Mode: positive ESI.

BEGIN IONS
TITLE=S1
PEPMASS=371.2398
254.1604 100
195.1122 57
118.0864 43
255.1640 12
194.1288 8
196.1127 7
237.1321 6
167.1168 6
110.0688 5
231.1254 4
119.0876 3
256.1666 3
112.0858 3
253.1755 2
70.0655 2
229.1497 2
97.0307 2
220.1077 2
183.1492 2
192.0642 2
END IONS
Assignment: Fragments with one fitting formula: 118.0864 C5H12NO2+. No formula scored well. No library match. It comes off at 48 s.

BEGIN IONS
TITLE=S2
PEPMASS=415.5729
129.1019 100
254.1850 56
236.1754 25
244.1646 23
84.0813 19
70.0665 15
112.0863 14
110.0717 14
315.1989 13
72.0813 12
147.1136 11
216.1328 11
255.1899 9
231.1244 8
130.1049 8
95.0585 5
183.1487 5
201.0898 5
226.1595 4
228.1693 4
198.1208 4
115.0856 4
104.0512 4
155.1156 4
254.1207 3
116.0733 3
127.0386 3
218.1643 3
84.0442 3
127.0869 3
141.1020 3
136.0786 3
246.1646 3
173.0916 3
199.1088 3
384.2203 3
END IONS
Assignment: Fragments with one fitting formula: 84.0813 C5H10N+, 72.0813 C4H10N+. Often a marker: 84.0813 (lysine or pipecolate immonium); isomers are possible. No formula scored well. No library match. It comes off at 158 s.

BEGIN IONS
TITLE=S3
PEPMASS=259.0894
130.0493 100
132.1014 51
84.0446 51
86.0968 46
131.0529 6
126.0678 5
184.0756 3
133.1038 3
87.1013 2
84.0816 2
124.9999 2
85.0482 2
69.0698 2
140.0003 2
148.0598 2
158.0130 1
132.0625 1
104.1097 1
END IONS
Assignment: The ion at 130.0493 would be the monomer if this is a proton-bound dimer. Fragments with one fitting formula: 130.0493 C5H8NO3+, 84.0446 C4H6NO+. Often a marker: 84.0446 (glutamate or glutamine fragment); isomers are possible. Formula candidates: C8H16N2NaO6+ (74% of fragment height). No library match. It comes off at 32 s.

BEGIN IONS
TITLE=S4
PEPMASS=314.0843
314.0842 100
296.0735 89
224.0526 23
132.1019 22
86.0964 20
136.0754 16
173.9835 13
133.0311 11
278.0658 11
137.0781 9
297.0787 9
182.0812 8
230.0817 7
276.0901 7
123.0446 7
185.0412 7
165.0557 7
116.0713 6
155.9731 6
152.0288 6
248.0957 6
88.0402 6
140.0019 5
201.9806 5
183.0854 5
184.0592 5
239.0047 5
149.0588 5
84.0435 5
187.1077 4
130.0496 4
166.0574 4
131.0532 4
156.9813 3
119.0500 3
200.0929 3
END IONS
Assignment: Mass differences fit H2O to 296.0735. Fragments with one fitting formula: 123.0446 C7H7O2+, 116.0713 C5H10NO2+, 88.0402 C3H6NO2+, 86.0964 C5H12N+. Often a marker: 86.0964 (leucine or isoleucine immonium); isomers are possible. No formula scored well. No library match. It comes off at 31 s.

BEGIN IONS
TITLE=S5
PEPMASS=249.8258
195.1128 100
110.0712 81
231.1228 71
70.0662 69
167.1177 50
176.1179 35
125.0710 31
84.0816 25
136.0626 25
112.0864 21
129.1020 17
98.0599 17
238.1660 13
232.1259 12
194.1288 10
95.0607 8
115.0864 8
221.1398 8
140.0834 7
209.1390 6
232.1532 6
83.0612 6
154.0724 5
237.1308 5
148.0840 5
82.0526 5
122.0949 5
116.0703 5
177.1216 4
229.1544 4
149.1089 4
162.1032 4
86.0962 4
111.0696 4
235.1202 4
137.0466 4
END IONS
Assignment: No formula scored well. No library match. It comes off at 46 s.

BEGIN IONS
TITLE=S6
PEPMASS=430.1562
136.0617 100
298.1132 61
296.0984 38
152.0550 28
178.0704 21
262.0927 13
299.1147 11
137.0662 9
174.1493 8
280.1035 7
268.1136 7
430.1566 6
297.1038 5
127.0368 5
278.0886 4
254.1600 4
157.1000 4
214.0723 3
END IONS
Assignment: Mass differences fit C5H8O4 to 298.1132. No formula scored well. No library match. It comes off at 45 s.

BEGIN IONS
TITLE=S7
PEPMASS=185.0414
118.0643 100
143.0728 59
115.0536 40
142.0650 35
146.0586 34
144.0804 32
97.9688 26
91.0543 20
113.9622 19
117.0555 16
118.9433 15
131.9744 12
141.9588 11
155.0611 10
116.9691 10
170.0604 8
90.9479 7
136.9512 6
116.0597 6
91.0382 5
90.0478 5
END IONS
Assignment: Fragments with one fitting formula: 91.0382 C3H7O3+. No formula scored well. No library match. It comes off at 122 s.

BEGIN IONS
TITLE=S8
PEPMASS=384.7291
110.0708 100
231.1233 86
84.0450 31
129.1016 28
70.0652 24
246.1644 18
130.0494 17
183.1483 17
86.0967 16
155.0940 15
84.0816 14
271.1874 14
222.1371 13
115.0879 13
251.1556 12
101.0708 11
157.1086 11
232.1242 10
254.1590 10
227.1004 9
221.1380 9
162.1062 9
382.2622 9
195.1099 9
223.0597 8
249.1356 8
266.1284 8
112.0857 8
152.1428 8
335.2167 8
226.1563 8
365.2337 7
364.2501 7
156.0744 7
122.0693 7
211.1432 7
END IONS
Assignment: Fragments with one fitting formula: 130.0494 C5H8NO3+, 101.0708 C4H9N2O+, 86.0967 C5H12N+, 84.0816 C5H10N+, 84.0450 C4H6NO+, 70.0652 C4H8N+. Often a marker: 86.0967 (leucine or isoleucine immonium), 84.0450 (glutamate or glutamine fragment), 70.0652 (proline immonium); isomers are possible. No formula scored well. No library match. It comes off at 155 s.

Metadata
Source given for the study: food metagenome
Mass spectrometer: maXis
Preparation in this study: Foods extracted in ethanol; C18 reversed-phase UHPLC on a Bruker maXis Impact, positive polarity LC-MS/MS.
Dose: 10x dilution
Method: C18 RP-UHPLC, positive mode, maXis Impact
Extract: ethanol
Material: food
Study: FOOD Project - Plate 1
Accession: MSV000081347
